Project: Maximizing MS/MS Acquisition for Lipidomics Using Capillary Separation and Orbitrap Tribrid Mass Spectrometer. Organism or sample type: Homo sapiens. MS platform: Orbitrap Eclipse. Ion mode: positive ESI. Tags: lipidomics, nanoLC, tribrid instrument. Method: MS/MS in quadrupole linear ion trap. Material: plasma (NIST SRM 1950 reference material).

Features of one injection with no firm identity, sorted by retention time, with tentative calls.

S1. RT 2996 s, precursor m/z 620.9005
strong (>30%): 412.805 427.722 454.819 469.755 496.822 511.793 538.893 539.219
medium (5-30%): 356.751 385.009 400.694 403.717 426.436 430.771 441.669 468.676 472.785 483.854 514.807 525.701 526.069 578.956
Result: Reads as inorganic or metal-containing ion.

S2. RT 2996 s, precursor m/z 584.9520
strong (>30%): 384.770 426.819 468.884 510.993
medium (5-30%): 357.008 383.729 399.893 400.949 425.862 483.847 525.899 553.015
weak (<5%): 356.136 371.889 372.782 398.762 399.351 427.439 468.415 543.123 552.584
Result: Reads as inorganic or metal-containing ion.

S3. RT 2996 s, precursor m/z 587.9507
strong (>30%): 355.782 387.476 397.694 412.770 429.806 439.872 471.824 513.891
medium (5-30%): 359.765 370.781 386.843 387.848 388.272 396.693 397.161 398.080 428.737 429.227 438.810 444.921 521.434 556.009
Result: Reads as inorganic or metal-containing ion.

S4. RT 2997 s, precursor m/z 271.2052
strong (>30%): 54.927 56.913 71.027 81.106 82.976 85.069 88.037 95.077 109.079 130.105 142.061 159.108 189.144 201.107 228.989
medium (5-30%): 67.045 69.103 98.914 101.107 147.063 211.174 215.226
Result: Not annotated.

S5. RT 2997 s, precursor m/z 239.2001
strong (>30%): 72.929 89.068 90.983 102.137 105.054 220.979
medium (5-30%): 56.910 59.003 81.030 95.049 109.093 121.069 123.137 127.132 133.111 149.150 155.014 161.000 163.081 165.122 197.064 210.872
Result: Unassigned.

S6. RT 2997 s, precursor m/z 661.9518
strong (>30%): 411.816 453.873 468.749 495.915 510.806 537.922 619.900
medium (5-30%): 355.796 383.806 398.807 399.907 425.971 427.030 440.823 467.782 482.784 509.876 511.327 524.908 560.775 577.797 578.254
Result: Reads as inorganic or metal-containing ion.

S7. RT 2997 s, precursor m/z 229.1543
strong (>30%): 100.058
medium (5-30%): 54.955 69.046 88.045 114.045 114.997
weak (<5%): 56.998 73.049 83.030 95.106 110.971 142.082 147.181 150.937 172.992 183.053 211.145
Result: Best ion formula, uncertain: C11H21N2O3+. A better scan would help confirm this. Much of the strong signal is not assigned to this ion.

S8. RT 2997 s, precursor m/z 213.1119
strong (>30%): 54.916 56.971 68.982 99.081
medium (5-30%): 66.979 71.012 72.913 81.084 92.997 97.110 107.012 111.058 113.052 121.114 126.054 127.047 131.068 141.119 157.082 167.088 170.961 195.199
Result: Best ion formula, uncertain: C11H17O4+. A better scan would help confirm this. Much of the strong signal is not assigned to this ion.

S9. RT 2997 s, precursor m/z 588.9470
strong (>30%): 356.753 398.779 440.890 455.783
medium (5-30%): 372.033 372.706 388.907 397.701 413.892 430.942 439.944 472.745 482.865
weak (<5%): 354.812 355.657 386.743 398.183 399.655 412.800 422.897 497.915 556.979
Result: Reads as inorganic or metal-containing ion.

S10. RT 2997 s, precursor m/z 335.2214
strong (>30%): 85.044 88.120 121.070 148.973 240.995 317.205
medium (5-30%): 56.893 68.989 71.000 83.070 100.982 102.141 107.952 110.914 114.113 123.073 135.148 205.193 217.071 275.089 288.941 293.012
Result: Best ion formula, uncertain: C20H31O4+.

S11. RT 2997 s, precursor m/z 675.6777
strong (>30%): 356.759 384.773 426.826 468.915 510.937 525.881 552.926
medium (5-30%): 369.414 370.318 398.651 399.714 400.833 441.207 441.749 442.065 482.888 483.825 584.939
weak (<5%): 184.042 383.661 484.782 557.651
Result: Reads as inorganic or metal-containing ion.

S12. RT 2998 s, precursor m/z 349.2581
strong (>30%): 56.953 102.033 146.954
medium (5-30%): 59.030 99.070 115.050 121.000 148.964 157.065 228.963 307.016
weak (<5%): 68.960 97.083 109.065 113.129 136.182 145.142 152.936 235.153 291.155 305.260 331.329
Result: No confident match or formula.

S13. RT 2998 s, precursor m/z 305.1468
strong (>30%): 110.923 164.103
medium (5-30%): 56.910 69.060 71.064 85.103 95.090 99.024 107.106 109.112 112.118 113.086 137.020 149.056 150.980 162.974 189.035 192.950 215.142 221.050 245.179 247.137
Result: Best ion formula, uncertain: C14H22N2NaO4+. This ion alone may not settle the call. Much of the strong signal is not assigned to this ion.

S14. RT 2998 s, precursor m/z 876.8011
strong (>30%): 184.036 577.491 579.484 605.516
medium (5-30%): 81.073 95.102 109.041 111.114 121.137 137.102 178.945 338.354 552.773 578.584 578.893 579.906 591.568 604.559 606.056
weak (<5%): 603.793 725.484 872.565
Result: Best ion formula, uncertain: C55H106NO6+.

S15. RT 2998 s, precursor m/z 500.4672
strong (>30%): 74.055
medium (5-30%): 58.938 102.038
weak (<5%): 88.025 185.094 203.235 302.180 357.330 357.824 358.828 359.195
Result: Best ion formula, uncertain: C30H62NO4+. A better scan would help confirm this. Much of the strong signal is not assigned to this ion.

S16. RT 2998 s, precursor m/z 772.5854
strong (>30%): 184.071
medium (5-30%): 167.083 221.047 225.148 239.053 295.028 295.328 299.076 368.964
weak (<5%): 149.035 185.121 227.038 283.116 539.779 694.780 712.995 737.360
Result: Best ion formula, uncertain: C43H83NO8P+.

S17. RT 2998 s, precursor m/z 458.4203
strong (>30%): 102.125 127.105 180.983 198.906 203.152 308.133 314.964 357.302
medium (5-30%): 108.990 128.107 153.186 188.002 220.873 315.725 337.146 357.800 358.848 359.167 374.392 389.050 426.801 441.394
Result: Best ion formula, uncertain: C27H56NO4+. Much of the strong signal is not assigned to this ion.

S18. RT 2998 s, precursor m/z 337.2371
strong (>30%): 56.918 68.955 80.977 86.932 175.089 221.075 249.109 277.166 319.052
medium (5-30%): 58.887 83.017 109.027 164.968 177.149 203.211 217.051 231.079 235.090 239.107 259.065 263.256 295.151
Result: Best ion formula, uncertain: C20H33O4+. Much of the strong signal is not assigned to this ion.

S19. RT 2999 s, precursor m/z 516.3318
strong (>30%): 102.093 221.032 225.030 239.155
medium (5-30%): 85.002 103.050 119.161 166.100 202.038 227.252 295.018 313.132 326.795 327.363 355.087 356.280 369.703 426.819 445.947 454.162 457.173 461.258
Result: Best ion formula, uncertain: C30H46NO6+. A better scan would help confirm this. Much of the strong signal is not assigned to this ion.

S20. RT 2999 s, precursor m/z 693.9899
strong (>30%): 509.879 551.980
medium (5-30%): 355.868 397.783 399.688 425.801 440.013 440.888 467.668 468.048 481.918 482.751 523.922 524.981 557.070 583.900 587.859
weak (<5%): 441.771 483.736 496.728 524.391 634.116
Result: Reads as inorganic or metal-containing ion.

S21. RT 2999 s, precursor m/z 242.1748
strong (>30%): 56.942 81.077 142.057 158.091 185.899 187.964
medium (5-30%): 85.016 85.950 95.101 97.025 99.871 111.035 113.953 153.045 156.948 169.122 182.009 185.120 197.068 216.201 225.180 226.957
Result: Unknown.

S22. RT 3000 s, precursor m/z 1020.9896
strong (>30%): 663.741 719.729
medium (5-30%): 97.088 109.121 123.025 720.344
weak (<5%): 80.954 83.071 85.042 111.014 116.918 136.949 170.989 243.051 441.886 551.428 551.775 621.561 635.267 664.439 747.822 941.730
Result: Best ion formula, uncertain: C65H130NO6+.
